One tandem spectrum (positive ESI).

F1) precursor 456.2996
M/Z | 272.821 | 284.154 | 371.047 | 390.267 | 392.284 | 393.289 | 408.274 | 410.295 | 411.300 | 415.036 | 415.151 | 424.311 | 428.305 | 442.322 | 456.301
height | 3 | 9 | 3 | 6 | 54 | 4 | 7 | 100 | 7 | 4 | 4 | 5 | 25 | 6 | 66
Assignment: Neutral losses: CO to 428.305, CH2O2 to 410.295, CH2O2 + H2O to 392.284. tR 14.9 min.

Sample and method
Organism: Mus musculus
Instrument: Q Exactive HF
Material: pancreatic islets
Study: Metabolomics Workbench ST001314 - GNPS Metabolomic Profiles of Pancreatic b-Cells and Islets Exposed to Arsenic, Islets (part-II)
